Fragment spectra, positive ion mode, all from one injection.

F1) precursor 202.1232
m/z 173.0839: 19, m/z 174.0917: 440 <C11H12NO+ loss of C2H4>, m/z 175.0951: 40
m/z 202.1230: 999 <C13H16NO+ precursor>
Annotation: Tentatively 6-ethoxy-2,4-dimethylquinoline, CCOc1ccc2nc(C)cc(C)c2c1 (C13H15NO, [M+H]+). Eluted at 311 s.
Candidates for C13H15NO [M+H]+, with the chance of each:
- 6-ethoxy-2,4-dimethylquinoline, CCOc1ccc2nc(C)cc(C)c2c1, p=0.67
- something else, p=0.33

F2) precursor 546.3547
m/z 59.0613: 171, m/z 86.0972: 257 <C5H12N+>, m/z 88.1128: 42 <C5H14N+>
m/z 91.9299: 97, m/z 104.1076: 999 <C5H14NO+>, m/z 146.9820: 254 <C2H5NaO4P+>
m/z 341.3057: 104 <C21H41O3+>, m/z 487.2806: 490 <C23H45NaO7P+ loss of C3H9N>, m/z 488.2817: 42
m/z 546.3538: 600 <C26H54NNaO7P+ precursor>
Annotation: C26H54NNaO7P+; most likely C26H54NO7P as [M+Na]+. No structure assigned. Class: Glycerophospholipids. Eluted at 311 s.

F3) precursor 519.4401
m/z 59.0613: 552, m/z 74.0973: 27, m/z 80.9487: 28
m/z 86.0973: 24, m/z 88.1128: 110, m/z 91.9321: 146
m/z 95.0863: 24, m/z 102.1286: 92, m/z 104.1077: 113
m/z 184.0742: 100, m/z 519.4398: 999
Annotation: Composition C31H60NaO4+; not identified further. Another ion of the same compound would help confirm this. Eluted at 311 s.

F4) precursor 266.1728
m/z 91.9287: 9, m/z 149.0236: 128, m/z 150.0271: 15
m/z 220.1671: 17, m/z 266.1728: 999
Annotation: Composition C13H25NNaO3+; not identified further. Another ion of the same compound would help confirm this. Eluted at 314 s.

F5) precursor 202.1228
m/z 174.0916: 450 <C11H12NO+ loss of C2H4>, m/z 175.0951: 37, m/z 202.1229: 999 <C13H16NO+ precursor>
Annotation: Tentatively 6-ethoxy-2,4-dimethylquinoline, CCOc1ccc2nc(C)cc(C)c2c1 (C13H15NO, [M+H]+). Eluted at 320 s.
Candidates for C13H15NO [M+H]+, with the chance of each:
- 6-ethoxy-2,4-dimethylquinoline, CCOc1ccc2nc(C)cc(C)c2c1, p=0.66
- something else, p=0.34

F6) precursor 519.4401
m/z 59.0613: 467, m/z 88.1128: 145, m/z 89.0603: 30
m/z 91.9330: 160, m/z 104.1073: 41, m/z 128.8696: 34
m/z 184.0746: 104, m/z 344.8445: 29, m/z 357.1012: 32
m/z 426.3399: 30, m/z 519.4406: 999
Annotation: Composition C31H60NaO4+; not identified further. Another ion of the same compound would help confirm this. Eluted at 322 s.

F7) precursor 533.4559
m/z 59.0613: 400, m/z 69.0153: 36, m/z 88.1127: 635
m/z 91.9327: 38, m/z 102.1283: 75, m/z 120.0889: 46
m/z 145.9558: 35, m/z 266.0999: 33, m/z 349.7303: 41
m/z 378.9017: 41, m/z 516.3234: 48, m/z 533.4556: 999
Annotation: Composition C32H62NaO4+; not identified further. Another ion of the same compound would help confirm this. Some main peaks are unassigned, so the spectrum may be mixed. Eluted at 323 s.

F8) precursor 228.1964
m/z 55.0551: 47 <C4H7+>, m/z 67.0550: 219 <C5H7+>, m/z 69.0706: 143 <C5H9+>
m/z 81.0706: 257 <C6H9+>, m/z 83.0864: 210 <C6H11+>, m/z 84.9605: 999
m/z 91.9275: 50, m/z 91.9338: 138, m/z 95.0862: 653 <C7H11+>
m/z 97.0654: 46 <C6H9O+>, m/z 97.1017: 120 <C7H13+>, m/z 102.1285: 165 <C6H16N+>
m/z 102.9708: 172, m/z 109.1018: 398 <C8H13+>, m/z 119.0864: 44 <C9H11+>
m/z 125.9863: 93, m/z 133.1015: 116 <C10H13+ loss of C3H13NO2>, m/z 143.9971: 166
m/z 146.0301: 53, m/z 175.1487: 267 <C13H19+ loss of 2 H2O + NH3>, m/z 184.1001: 93
m/z 186.0581: 91, m/z 193.1596: 48 <C13H21O+ loss of H2O + NH3>, m/z 210.1858: 101 <C13H24NO+ loss of H2O>
Annotation: Composition C13H26NO2+; not identified further. Eluted at 323 s.

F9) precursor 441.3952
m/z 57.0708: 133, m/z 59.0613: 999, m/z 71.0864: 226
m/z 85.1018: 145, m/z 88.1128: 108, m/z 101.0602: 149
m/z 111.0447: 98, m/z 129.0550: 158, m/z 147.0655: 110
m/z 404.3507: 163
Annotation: C27H53O4+; most likely C27H52O4 as [M+H]+. No structure assigned. Some main peaks are unassigned, so the spectrum may be mixed. Eluted at 323 s.

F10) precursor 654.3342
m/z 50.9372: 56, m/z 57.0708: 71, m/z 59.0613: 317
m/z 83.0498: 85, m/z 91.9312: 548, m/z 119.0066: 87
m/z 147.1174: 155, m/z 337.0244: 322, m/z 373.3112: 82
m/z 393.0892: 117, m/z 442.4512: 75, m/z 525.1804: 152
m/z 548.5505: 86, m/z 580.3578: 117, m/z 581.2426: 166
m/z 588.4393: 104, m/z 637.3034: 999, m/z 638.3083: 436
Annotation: Tentative composition C33H54NO8P2+. Eluted at 325 s.

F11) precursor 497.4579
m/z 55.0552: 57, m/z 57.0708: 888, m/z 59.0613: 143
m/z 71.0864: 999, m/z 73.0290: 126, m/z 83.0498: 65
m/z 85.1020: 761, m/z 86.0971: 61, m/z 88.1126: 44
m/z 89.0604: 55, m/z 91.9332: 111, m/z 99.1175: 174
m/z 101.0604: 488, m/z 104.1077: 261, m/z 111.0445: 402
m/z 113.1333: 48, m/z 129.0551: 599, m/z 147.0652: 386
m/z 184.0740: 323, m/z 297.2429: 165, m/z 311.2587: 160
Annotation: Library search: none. Formula: undetermined. Fragments with one fitting formula: 104.1077 C5H14NO+, 99.1175 C7H15+, 89.0604 C4H9O2+, 86.0971 C5H12N+, 85.1020 C6H13+, 73.0290 C3H5O2+, 71.0864 C5H11+, 59.0613 C2H7N2+, 57.0708 C4H9+, 55.0552 C4H7+. Often a marker: 104.1077 (choline); isomers are possible. Eluted at 325 s.

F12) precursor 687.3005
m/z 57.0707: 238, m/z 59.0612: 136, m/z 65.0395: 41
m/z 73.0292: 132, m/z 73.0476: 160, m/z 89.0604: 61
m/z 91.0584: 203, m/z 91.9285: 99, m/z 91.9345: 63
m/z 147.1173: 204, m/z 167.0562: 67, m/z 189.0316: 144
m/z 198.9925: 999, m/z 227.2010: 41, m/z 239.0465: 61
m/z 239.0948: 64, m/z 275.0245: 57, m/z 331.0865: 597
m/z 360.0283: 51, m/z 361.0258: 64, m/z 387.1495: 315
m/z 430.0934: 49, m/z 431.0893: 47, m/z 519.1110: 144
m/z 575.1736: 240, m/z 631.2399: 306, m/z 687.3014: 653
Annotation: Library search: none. Formula: undetermined. Neutral losses: C4H8 to 631.2399. Fragments with one fitting formula: 147.1173 C11H15+, 89.0604 C4H9O2+, 73.0292 C3H5O2+, 59.0612 C2H7N2+, 57.0707 C4H9+. Eluted at 327 s.

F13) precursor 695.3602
m/z 59.0613: 459 <C2H7N2+>, m/z 88.1127: 999 <C5H14N+>, m/z 91.9312: 372
m/z 171.1381: 62 <C10H19O2+>, m/z 437.2558: 53, m/z 495.8231: 56
m/z 503.2593: 52
Annotation: Tentative composition C35H57N2O8P2+. Another ion of the same compound would help confirm this. Eluted at 328 s.

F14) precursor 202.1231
m/z 173.0838: 19, m/z 174.0916: 442 <C11H12NO+ loss of C2H4>, m/z 175.0950: 41
m/z 202.1230: 999 <C13H16NO+ precursor>
Annotation: Tentatively 6-ethoxy-2,4-dimethylquinoline, CCOc1ccc2nc(C)cc(C)c2c1 (C13H15NO, [M+H]+). Class: Quinolines and derivatives. Eluted at 329 s.
Candidates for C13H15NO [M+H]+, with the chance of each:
- 6-ethoxy-2,4-dimethylquinoline, CCOc1ccc2nc(C)cc(C)c2c1, p=0.67
- something else, p=0.33

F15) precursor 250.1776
m/z 86.0972: 206 <C5H12N+>, m/z 91.9316: 121, m/z 118.1231: 410 <C6H16NO+>
m/z 132.1387: 999 <C7H18NO+>, m/z 133.1422: 146, m/z 149.0235: 269
m/z 250.1782: 832 <C13H25NNaO2+ precursor>
Annotation: Tentatively 13-aminotridec-8-enoic acid, NCCCCC=CCCCCCCC(=O)O or a related isomer (C13H25NO2, [M+Na]+). Another ion of the same compound would help confirm this. Eluted at 332 s.

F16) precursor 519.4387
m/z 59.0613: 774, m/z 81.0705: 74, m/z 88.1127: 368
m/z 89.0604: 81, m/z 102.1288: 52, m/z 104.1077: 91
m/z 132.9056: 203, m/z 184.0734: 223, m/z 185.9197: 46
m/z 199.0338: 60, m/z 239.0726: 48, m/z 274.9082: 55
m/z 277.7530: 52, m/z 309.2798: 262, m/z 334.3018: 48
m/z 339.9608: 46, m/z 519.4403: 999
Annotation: Composition C31H60NaO4+; not identified further. Another ion of the same compound would help confirm this. Eluted at 332 s.

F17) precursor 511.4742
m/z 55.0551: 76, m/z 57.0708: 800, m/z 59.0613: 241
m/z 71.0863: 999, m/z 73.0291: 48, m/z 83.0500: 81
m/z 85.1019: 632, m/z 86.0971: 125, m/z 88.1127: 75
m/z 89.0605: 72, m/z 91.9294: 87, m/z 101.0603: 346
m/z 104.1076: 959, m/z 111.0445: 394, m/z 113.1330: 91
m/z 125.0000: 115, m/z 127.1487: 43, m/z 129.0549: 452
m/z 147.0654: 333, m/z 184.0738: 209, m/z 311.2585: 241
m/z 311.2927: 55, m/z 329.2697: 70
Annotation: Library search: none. Formula: undetermined. Fragments with one fitting formula: 113.1330 C8H17+, 104.1076 C5H14NO+, 89.0605 C4H9O2+, 88.1127 C5H14N+, 86.0971 C5H12N+, 85.1019 C6H13+, 83.0500 C5H7O+, 71.0863 C5H11+, 59.0613 C2H7N2+, 57.0708 C4H9+, 55.0551 C4H7+. Often a marker: 104.1076 (choline); isomers are possible. Eluted at 334 s.

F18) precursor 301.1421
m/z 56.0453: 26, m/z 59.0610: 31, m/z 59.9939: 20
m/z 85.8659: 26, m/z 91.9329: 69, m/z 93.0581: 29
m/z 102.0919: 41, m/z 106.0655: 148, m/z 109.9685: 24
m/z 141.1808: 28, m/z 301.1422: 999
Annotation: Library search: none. Formula: undetermined. Fragments with one fitting formula: 106.0655 C7H8N+, 59.0610 C2H7N2+. Eluted at 339 s.

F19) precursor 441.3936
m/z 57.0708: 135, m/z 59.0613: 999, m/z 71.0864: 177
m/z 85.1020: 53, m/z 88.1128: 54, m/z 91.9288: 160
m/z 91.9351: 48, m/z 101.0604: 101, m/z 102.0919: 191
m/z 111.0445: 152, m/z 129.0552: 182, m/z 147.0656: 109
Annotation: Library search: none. Formula: undetermined. Fragments with one fitting formula: 88.1128 C5H14N+, 85.1020 C6H13+, 71.0864 C5H11+, 59.0613 C2H7N2+, 57.0708 C4H9+. Eluted at 346 s.

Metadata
Species: Homo sapiens
Instrument: Q-Exactive
Preparation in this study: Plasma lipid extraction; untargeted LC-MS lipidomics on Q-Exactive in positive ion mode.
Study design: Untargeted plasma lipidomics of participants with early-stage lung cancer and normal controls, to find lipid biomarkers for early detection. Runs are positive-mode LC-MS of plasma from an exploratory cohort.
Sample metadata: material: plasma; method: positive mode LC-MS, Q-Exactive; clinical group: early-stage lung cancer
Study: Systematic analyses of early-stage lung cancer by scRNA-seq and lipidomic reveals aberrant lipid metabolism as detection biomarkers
